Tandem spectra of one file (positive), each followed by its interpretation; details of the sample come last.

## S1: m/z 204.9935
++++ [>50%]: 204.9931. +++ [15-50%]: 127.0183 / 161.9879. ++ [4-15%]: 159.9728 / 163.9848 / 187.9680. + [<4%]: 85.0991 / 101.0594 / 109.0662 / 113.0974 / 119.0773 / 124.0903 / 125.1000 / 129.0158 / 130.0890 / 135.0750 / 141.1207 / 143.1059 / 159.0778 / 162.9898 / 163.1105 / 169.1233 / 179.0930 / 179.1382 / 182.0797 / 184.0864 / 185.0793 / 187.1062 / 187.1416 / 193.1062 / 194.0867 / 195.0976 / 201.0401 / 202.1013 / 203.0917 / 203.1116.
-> [M+H]+ of C7H6Cl2N2O; a weak lead is NC(=O)Nc1ccc(Cl)c(Cl)c1 or something close to it. Likely class: Benzene and substituted derivatives. (p = 0.57). Elutes at 4.0 min.
Fragment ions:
- 127.0183: C6H6ClN+•
- 161.9879: C6H6Cl2N+ loss of HNCO
- 204.9931: precursor
Chance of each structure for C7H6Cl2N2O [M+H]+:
- NC(=O)Nc1ccc(Cl)c(Cl)c1 0.43
- something else 0.57

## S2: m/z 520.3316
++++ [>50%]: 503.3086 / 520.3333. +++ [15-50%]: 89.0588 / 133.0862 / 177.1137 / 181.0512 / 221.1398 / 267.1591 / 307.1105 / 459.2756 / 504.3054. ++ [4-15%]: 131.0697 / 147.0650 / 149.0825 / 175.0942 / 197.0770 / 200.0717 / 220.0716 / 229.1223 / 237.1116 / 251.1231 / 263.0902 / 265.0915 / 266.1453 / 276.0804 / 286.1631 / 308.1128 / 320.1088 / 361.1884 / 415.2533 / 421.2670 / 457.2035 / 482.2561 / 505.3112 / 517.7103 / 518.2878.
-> Best ion formula, uncertain: C22H50NO12+. (p = 0.74). Elutes at 3.0 min.
Fragment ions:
- 89.0588: C4H9O2+
- 131.0697: C6H11O3+
- 133.0862: C6H13O3+
- 147.0650: C6H11O4+
- 177.1137: C11H15NO+•
- 181.0512: C12H7NO+•
- 200.0717: C12H10NO2+
- 220.0716: C12H12O4+•
- 221.1398: C10H21O5+
- 229.1223: C15H17O2+
- 237.1116: C13H17O4+
- 263.0902: C14H15O5+
- 265.0915: C10H17O8+
- 267.1591: C15H23O4+
- 286.1631: C14H24NO5+
- 415.2533: C18H39O10+ loss of C4H11NO2
- 503.3086: C22H47O12+ loss of NH3
- 520.3333: precursor

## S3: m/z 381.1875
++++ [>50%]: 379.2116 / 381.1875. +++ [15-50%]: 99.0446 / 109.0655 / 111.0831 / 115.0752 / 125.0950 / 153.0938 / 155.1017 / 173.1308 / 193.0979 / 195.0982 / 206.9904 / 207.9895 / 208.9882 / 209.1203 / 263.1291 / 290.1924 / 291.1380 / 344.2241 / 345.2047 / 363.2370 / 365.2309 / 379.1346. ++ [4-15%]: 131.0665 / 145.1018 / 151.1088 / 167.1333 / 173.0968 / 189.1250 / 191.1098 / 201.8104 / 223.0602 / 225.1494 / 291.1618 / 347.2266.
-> By mass alone: 145.1018 C11H13+, 109.0655 C7H9O+, 99.0446 C5H7O2+. Elutes at 4.0 min.

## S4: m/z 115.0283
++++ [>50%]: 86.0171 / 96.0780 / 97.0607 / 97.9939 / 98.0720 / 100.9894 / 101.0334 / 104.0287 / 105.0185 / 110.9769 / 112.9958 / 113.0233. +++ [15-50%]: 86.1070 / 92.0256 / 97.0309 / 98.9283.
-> Not annotated. Elutes at 0.8 min.

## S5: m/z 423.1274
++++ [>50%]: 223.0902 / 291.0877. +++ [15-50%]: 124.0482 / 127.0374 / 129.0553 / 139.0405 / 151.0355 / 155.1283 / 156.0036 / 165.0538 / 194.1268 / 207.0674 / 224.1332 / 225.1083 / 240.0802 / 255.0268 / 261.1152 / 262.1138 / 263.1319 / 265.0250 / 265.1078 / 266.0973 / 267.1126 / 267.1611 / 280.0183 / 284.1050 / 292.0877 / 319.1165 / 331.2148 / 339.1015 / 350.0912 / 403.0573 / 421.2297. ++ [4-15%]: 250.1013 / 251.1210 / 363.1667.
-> The ion is C20H23O10+. A better scan would help confirm this. Some main peaks are unassigned, so the spectrum may be mixed. Elutes at 2.2 min.

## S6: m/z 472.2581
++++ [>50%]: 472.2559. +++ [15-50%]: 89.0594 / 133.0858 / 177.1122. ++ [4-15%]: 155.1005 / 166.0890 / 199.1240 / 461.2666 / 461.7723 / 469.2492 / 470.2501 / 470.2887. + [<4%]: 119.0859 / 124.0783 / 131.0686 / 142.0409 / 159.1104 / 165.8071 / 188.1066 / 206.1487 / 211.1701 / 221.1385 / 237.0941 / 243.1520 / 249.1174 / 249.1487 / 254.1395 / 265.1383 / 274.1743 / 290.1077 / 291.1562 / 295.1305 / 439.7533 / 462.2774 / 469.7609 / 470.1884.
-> By mass alone: 119.0859 C9H11+, 89.0594 C4H9O2+. Commonly read as 89.0594 (polyethylene glycol unit), though other structures fit. Elutes at 3.6 min.

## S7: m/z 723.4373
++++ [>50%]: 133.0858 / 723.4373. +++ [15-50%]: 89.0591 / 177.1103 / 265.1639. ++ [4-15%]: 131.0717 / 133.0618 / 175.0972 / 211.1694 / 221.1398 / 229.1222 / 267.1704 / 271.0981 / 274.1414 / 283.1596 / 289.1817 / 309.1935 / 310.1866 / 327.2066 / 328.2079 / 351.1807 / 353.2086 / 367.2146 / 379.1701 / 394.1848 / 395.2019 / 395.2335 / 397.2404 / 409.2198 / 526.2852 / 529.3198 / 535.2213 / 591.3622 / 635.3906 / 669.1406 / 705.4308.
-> Likely HO-PEG16-OH, OCCOCCOCCOCCOCCOCCOCCOCCOCCOCCOCCOCCOCCOCCOCCOCCO (C32H66O17, [M+H]+). (p = 0.85). Elutes at 3.4 min.
Fragment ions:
- 89.0591: C4H9O2+ (piece *CCOCCO)
- 133.0858: C6H13O3+ (piece *CCOCCOCCO)
- 175.0972: C8H15O4+
- 211.1694: C13H23O2+
- 221.1398: C10H21O5+ (piece *CCOCCOCCOCCOCCO)
- 229.1222: C15H17O2+
- 265.1639: C12H25O6+ (piece *CCOCCOCCOCCOCCOCCO)
- 271.0981: C16H15O4+
- 289.1817: C18H25O3+
- 351.1807: C19H27O6+
- 395.2019: C28H27O2+
- 529.3198: C24H49O12+ (piece *CCOCCOCCOCCOCCOCCOCCOCCOCCOCCOCCOCCO)
- 591.3622: C26H55O14+ (piece *OCCOCCOCCOCCOCCOCCOCCOCCOCCOCCOCCOCCOCCO)
- 705.4308: C32H65O16+ loss of H2O
- 723.4373: precursor
Chance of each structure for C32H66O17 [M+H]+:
- HO-PEG16-OH, OCCOCCOCCOCCOCCOCCOCCOCCOCCOCCOCCOCCOCCOCCOCCOCCO 0.85
- something else 0.15

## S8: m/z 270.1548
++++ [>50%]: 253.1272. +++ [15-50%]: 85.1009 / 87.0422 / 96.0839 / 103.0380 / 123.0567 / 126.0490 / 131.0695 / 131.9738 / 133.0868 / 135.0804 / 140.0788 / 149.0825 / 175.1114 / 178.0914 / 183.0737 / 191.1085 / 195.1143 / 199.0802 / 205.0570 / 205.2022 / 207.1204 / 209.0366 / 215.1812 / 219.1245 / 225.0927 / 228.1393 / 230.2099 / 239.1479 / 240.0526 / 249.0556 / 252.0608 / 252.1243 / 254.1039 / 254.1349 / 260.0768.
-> Mass differences fit NH3 to 253.1272. By mass alone: 133.0868 C6H13O3+. Commonly read as 133.0868 (polyethylene glycol unit), though other structures fit. Elutes at 2.4 min.

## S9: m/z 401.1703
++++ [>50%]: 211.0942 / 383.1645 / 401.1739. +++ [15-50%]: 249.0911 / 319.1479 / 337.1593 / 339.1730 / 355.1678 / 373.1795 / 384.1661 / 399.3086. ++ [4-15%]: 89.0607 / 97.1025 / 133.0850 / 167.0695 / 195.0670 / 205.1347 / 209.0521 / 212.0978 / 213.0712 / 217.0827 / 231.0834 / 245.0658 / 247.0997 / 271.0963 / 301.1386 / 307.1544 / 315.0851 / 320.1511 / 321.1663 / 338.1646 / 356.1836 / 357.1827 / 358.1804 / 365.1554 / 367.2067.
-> By mass alone: 89.0607 C4H9O2+. Elutes at 3.4 min.

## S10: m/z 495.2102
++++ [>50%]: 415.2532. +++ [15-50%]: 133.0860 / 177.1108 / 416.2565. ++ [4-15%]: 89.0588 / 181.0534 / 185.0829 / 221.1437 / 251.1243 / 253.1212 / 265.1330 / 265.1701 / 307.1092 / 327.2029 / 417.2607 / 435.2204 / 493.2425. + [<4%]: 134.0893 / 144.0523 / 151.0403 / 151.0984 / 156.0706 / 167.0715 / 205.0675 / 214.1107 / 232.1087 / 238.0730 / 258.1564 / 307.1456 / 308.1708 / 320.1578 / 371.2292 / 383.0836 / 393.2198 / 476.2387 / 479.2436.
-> Mass differences fit SO3 to 415.2532. By mass alone: 89.0588 C4H9O2+. Elutes at 2.7 min.

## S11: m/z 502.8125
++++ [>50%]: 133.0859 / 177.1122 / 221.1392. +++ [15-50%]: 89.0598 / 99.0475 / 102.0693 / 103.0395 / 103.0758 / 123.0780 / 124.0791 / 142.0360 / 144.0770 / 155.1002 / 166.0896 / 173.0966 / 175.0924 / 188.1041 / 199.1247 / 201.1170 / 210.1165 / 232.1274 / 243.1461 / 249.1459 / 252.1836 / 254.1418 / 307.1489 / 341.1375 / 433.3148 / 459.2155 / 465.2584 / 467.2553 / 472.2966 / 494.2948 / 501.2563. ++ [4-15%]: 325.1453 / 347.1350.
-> By mass alone: 103.0758 C5H11O2+, 103.0395 C4H7O3+, 89.0598 C4H9O2+. Commonly read as 89.0598 (polyethylene glycol unit), though other structures fit. Elutes at 3.7 min.

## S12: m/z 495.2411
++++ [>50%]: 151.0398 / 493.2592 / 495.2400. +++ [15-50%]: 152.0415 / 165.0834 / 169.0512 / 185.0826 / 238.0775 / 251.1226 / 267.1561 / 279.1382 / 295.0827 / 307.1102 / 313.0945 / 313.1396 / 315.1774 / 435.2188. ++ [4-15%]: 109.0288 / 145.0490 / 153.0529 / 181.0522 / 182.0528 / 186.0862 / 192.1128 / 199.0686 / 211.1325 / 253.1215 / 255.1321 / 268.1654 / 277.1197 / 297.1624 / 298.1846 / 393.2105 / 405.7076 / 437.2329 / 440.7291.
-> Mass differences fit C2H4O2 to 435.2188, C6H12O6 to 315.1774. By mass alone: 109.0288 C6H5O2+. Elutes at 3.0 min.

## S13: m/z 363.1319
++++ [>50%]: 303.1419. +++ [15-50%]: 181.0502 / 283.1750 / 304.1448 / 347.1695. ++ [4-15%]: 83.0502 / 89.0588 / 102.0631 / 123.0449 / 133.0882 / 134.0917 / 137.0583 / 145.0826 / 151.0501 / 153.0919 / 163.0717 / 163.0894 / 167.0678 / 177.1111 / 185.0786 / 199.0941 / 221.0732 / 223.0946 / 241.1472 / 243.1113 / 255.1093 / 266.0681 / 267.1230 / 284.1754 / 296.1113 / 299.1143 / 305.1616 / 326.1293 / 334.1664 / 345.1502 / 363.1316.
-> Mass differences fit SO3 to 283.1750. By mass alone: 153.0919 C9H13O2+, 123.0449 C7H7O2+, 89.0588 C4H9O2+, 83.0502 C5H7O+. Elutes at 2.4 min.

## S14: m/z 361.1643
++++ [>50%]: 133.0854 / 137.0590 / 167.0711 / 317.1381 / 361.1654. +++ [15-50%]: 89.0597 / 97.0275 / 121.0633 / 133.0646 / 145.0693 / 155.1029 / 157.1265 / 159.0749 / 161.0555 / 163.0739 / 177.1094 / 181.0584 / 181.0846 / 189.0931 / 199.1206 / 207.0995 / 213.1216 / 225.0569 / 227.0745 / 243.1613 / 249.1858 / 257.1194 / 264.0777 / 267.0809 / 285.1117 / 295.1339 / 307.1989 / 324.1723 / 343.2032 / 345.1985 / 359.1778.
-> Ion C20H25O6+, likely [M+H]+ of C20H24O6; structure open. Elutes at 3.2 min.

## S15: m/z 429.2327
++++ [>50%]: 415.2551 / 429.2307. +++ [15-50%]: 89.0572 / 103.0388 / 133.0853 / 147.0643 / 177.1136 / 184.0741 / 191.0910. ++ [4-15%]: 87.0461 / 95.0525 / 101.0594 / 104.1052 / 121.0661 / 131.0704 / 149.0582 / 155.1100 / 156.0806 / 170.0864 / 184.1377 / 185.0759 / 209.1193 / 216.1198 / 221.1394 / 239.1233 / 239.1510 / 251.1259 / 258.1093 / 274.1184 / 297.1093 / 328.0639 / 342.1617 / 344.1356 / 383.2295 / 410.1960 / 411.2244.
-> Best ion formula, uncertain: C18H37O11+. This spectrum alone may not be enough to confirm it. Elutes at 2.9 min.

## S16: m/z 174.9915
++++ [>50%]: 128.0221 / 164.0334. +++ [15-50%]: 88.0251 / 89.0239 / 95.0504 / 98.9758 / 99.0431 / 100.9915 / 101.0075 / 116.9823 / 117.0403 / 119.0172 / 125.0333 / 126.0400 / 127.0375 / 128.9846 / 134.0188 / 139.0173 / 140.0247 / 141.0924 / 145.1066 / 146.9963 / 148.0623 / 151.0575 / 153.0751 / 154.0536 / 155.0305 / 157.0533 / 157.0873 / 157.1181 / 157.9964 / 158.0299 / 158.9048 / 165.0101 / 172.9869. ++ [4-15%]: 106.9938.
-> Mass differences fit CO to 146.9963, CH2O2 to 128.9846, C2H2O3 to 100.9915. Elutes at 0.8 min.

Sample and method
Listed for the study as a whole: Homo sapiens, environmental samples
Mass spectrometer: maXis
Preparation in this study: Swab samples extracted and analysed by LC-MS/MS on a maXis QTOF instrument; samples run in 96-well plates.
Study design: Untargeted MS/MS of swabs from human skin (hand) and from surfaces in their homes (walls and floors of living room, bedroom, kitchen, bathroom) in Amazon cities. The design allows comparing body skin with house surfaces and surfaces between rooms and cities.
Material: house wall surface
Data set: Amazon skin and environmental samples
